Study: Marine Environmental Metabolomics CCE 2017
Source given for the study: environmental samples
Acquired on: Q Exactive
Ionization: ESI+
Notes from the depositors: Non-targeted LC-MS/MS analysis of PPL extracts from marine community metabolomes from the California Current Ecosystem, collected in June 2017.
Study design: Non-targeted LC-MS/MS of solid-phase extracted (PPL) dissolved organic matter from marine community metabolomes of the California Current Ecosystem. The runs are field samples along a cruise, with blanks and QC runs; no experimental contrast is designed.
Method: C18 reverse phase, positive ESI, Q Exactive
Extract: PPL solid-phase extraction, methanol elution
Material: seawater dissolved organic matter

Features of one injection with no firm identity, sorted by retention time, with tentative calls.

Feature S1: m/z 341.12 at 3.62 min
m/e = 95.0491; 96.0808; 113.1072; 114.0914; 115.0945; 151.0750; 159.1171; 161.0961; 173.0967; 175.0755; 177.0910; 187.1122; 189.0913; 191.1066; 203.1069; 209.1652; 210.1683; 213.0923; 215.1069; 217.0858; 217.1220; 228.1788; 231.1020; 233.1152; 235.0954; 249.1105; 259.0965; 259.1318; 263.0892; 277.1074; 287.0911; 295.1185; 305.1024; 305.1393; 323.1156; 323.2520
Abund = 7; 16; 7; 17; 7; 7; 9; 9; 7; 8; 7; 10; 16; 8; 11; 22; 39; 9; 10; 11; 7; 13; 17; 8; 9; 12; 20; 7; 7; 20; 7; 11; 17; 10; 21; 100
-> Fragments with one fitting formula: 114.0914 C6H12NO+, 113.1072 C6H13N2+, 96.0808 C6H10N+, 95.0491 C6H7O+. Formula: undetermined. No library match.

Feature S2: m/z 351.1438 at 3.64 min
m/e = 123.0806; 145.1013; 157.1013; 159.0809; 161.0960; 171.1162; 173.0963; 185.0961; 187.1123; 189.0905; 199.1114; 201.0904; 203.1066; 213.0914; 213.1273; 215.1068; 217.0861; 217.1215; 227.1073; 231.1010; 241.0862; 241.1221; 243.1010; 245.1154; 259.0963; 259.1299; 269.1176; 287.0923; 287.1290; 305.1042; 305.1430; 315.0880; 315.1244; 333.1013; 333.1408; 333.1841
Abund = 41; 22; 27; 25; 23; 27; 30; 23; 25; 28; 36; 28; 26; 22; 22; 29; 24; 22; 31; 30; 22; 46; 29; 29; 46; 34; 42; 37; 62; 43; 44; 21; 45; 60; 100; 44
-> Fragments with one fitting formula: 123.0806 C8H11O+. Formula: undetermined. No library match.

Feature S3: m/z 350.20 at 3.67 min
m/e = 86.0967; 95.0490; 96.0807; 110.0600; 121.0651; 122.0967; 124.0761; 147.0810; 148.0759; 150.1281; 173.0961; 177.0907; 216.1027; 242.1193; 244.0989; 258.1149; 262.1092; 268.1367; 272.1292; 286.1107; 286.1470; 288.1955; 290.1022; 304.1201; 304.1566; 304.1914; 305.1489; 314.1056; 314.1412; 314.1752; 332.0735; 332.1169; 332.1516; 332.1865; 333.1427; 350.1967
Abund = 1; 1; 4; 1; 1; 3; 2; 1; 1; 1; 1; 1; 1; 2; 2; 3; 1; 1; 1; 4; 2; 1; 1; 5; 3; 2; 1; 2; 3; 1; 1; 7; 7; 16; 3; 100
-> Probably not a sample metabolite as such: calcium adduct ion, CaC15H35N2O2Cl+.

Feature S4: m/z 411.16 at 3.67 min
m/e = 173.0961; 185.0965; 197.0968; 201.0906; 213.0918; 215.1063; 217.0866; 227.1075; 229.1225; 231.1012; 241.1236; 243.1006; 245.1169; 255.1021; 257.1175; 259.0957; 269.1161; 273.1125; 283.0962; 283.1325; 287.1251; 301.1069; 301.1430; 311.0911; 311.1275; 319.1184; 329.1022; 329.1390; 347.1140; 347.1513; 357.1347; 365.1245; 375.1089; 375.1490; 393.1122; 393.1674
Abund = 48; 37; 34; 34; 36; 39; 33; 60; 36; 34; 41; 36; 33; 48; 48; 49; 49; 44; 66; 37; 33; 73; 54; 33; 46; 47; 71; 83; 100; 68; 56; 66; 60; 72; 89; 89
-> Probably not a sample metabolite as such: calcium adduct ion, CaC15H33NO7S+.

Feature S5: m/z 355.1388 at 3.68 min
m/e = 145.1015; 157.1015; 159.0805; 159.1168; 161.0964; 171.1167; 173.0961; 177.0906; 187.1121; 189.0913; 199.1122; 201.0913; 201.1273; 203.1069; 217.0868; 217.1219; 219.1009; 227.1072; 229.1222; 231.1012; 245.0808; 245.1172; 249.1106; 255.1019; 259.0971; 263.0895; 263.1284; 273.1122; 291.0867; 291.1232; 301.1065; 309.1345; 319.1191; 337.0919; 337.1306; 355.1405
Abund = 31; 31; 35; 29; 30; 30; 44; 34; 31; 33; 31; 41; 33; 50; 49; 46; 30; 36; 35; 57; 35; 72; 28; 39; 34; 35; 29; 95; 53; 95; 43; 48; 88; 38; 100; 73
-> Formula: undetermined. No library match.

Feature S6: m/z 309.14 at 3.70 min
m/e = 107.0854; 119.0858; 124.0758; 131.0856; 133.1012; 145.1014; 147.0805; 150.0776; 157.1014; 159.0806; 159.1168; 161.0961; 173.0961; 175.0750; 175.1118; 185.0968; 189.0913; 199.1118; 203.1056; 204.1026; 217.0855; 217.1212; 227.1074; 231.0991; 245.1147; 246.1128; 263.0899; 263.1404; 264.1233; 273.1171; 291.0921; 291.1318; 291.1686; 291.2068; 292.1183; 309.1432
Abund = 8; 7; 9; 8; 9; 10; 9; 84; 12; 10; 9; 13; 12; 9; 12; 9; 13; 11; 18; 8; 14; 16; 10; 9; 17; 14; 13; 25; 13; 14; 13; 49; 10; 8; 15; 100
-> Fragments with one fitting formula: 150.0776 C6H8N5+, 131.0856 C10H11+, 124.0758 C7H10NO+, 119.0858 C9H11+, 107.0854 C8H11+. Formula: undetermined. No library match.

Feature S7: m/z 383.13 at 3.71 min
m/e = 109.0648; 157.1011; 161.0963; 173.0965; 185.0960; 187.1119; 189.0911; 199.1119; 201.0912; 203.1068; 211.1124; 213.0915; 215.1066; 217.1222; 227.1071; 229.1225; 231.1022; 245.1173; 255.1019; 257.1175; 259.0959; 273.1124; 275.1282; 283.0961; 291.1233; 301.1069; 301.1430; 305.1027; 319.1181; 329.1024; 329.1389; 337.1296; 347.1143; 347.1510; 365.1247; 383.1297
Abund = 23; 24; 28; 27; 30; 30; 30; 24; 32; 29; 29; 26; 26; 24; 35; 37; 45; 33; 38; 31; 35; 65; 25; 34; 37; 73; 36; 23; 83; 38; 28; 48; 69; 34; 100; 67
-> Probably not a sample metabolite as such: calcium adduct ion, CaC18H28O4Cl+.

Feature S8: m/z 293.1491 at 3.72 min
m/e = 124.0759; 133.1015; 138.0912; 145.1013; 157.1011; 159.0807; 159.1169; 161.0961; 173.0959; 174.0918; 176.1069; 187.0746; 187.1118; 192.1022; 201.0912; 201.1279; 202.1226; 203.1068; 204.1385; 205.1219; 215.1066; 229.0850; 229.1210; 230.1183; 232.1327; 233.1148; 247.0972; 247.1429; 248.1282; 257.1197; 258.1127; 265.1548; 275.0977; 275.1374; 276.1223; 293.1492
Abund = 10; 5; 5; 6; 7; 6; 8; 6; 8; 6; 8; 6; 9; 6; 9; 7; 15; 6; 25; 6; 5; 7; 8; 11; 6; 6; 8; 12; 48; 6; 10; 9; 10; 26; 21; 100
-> Fragments with one fitting formula: 138.0912 C8H12NO+, 124.0759 C7H10NO+. Formula: undetermined. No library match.
